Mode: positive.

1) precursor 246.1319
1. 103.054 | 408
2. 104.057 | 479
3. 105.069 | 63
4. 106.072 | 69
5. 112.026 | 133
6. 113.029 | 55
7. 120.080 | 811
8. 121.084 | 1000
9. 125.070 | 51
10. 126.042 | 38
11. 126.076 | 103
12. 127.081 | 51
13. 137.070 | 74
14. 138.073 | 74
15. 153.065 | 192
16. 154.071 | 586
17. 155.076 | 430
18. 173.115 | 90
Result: Composition C14H17N2O2+; not identified further. The selected precursor is its M+1 isotope peak. RT = 7.3 min

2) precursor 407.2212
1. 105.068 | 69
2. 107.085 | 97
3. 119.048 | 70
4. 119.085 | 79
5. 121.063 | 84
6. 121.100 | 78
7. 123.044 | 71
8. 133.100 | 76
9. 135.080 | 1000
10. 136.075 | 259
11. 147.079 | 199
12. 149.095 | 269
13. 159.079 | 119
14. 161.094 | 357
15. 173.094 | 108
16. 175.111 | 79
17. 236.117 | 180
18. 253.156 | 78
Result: Ion formula probably C26H31O4+. RT = 11.6 min.
Peak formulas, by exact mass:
  105.068 = C8H9+
  107.085 = C8H11+
  119.048 = C8H7O+
  119.085 = C9H11+
  121.063 = C8H9O+
  121.100 = C9H13+
  123.044 = C7H7O2+
  133.100 = C10H13+
  135.080 = C9H11O+
  147.079 = C10H11O+
  149.095 = C10H13O+
  159.079 = C11H11O+
  161.094 = C11H13O+
  173.094 = C12H13O+
  175.111 = C12H15O+
  253.156 = C18H21O+

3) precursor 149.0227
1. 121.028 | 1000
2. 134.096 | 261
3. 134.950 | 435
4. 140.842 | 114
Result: Ion formula probably C8H5O3+. RT = 22.1 min.
Peak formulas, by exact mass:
  121.028 = C7H5O2+ (CO lost)

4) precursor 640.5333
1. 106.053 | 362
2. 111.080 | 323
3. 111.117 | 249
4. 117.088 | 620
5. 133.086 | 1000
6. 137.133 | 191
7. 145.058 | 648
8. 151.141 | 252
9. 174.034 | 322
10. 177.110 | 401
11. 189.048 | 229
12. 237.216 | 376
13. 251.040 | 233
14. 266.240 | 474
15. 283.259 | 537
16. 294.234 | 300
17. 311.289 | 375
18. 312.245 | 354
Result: By mass alone: 137.133 C10H17+, 111.117 C8H15+. RT = 25.2 min

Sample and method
Species named by the depositors: Environmental
Instrument: Agilent 6545 LC/Q-TOF
Sample metadata: medium: GAM medium; treatment: Dexamethasone
Project: Drug metabolism by the human gut microbiome
